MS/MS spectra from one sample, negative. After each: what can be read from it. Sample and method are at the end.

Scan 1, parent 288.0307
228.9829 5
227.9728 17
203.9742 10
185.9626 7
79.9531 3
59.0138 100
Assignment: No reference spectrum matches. Ranked ion formulas (unconfirmed): C11H12Cl2N3O2- 0.69. The first would be C11H13Cl2N3O2 as [M-H]-. If C11H12Cl2N3O2-: main product ions: 228.9829 C10H7Cl2O2-, 227.9728 C8H4Cl2N3O-, 203.9742 C6H4Cl2N3O-, 185.9626 C6H2Cl2N3-, 59.0138 C2H3O2-. The spectrum may be mixed. Retention 3.7 min. Collision energy 30.

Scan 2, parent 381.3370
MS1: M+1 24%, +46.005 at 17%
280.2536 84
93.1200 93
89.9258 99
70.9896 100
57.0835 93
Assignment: The ion is C24H45O3-. A better scan would help confirm this. Much of the strong signal is not assigned to this ion. Retention 3.8 min. Collision energy 30.

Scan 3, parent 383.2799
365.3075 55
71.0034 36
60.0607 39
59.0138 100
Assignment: Tentative composition C22H39O5-. The spectrum may be mixed. Retention 3.8 min. Collision energy 30.

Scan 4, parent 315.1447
315.1443 45 C15H23O7- precursor
297.2440 26
255.2340 18
87.0087 22 C3H3O3-
59.0139 100 C2H3O2-
Assignment: Tentative composition C15H23O7-. A better scan would help confirm this. (p = 0.88) The spectrum may be mixed. Retention 3.8 min. Collision energy 30.

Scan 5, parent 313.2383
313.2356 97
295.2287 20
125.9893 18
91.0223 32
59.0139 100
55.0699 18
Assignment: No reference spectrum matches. Formula: undetermined. The spectrum may be mixed. Retention 3.7 min. Collision energy 30.

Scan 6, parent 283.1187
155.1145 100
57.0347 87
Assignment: Tentative composition C14H19O6-. A better scan would help confirm this. The spectrum may be mixed. Retention 3.7 min. Collision energy 30.

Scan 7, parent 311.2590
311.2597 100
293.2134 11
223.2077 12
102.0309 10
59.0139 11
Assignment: The ion is C19H35O3-. The spectrum may be mixed. Retention 3.8 min. Collision energy 30.

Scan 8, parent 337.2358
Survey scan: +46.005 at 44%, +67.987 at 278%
337.2324 21 C18H34NaO4- precursor
255.2321 100 C16H31O2- loss of C2H3NaO2
255.2005 22
187.8751 15
59.0142 14 C2H3O2-
Assignment: Tentative composition C18H34NaO4-. Another ion of the same compound would help confirm this. (p = 0.88). Retention 3.7 min. Collision energy 30.

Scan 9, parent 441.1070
441.1081 11 C20H18ClN6O4- precursor
425.0766 100 C19H14ClN6O4- loss of CH4
423.3439 9
416.0377 8
384.2365 8
357.0124 15
277.2166 13
274.1632 7
225.0072 8 C9H6ClN2O3-
224.9271 8
59.0138 16 C2H3O2-
Assignment: Tentative composition C20H18ClN6O4-. A better scan would help confirm this. (p = 0.70) The spectrum may be mixed. Retention 3.8 min. Collision energy 30.
Structure candidates for C20H18N6O4 [M+Cl]-, most likely first: 29% CC(=O)OCCN(CCC#N)c1ccc(N=Nc2ccc([N+](=O)[O-])cc2C#N)cc1 | 71% other

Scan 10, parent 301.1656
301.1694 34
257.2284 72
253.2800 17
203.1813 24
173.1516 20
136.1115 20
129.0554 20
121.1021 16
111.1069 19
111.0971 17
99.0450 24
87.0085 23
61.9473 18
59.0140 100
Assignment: The ion is C15H25O6-. A better scan would help confirm this. The spectrum may be mixed. Retention 3.8 min. Collision energy 30.

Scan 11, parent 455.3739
437.3628 100 C27H49O4- loss of H2O
421.3694 64
395.3577 29
371.8210 22
186.7808 26
137.8415 23
113.0247 23 C5H5O3-
105.0348 19 C7H5O-
59.0139 75 C2H3O2-
Assignment: C27H51O5-; most likely C27H52O5 as [M-H]-. No structure assigned. (p = 0.86) The spectrum may be mixed. Retention 3.8 min. Collision energy 30.

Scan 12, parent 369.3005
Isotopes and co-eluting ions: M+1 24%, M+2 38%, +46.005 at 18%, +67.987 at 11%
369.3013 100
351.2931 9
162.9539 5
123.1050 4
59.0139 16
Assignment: The ion is C22H41O4-. Retention 3.8 min. Collision energy 30.

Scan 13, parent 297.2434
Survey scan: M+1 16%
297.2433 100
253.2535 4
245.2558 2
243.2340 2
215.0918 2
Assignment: C18H33O3-; most likely C18H34O3 as [M-H]-. No structure assigned. Retention 3.8 min. Collision energy 30.

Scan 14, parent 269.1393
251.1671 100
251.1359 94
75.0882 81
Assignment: Tentative composition C14H21O5-. A better scan would help confirm this. The spectrum may be mixed. Retention 3.8 min. Collision energy 30.

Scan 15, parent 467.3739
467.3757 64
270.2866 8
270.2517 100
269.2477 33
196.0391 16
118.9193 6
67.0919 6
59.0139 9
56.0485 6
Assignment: Tentative composition C28H51O5-. A better scan would help confirm this. The spectrum may be mixed. Retention 3.8 min. Collision energy 30.

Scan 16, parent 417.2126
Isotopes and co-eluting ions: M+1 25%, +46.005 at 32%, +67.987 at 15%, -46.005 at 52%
357.1878 21
326.6684 17
99.9524 15
91.9598 16
87.0087 27 C3H3O3-
59.0139 100 C2H3O2-
Assignment: The ion is C20H33O9-. A better scan would help confirm this. (p = 0.95). Retention 3.7 min. Collision energy 30.

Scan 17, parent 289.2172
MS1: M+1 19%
189.7778 30
98.0402 29
65.9539 27
59.0139 100 C2H3O2-
Assignment: Tentative composition C19H29O2-. A better scan would help confirm this. (p = 0.89). Retention 3.8 min. Collision energy 30.

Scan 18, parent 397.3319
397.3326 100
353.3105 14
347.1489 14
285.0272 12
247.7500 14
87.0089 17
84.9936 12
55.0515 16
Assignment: Tentative composition C24H45O4-. The spectrum may be mixed. Retention 3.8 min. Collision energy 30.

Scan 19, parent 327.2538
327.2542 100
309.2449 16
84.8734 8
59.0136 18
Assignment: The ion is C19H35O4-. The spectrum may be mixed. Retention 3.8 min. Collision energy 30.

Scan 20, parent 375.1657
281.6898 16
222.2217 12
118.0595 15
87.0088 36 C3H3O3-
59.0139 100 C2H3O2-
Assignment: Tentative composition C17H27O9-. (p = 0.73) The spectrum may be mixed. Retention 3.7 min. Collision energy 30.

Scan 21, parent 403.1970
249.2729 16
244.7341 18
87.0087 20 C3H3O3-
59.0139 100 C2H3O2-
Assignment: Tentative composition C19H31O9-. (p = 0.85) The spectrum may be mixed. Retention 3.8 min. Collision energy 30.

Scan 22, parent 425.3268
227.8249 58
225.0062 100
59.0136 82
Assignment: Tentative composition C25H45O5-. A better scan would help confirm this. The spectrum may be mixed. Retention 3.8 min. Collision energy 30.

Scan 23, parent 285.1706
285.1708 100 C15H25O5- precursor
87.0084 96 C3H3O3- loss of C12H22O2
67.9041 57
59.0137 86 C2H3O2-
Assignment: C15H25O5-; most likely C15H26O5 as [M-H]-. No structure assigned. (p = 0.71) The spectrum may be mixed. Retention 3.8 min. Collision energy 30.

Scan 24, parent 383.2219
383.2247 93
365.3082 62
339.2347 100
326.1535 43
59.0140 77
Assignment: Tentative composition C24H31O4-. A better scan would help confirm this. The spectrum may be mixed. Retention 3.8 min. Collision energy 30.

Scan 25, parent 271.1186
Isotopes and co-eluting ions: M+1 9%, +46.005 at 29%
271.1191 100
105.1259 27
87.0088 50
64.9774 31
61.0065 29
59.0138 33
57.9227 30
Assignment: The ion is C13H19O6-. A better scan would help confirm this. Retention 3.8 min. Collision energy 30.

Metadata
Sample origin: Caenorhabditis elegans
MS platform: Thermo Orbitrap ID-X Tribrid
Material: whole worms (day 1 adults)
Medium: NGM plates with OP50, 51 mM NaCl
Method: negative mode lipidomics, C18
Time: day 1 adult
Genotype: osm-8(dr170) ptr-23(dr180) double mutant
Run details: sample source: C.Elegans tissue
Project: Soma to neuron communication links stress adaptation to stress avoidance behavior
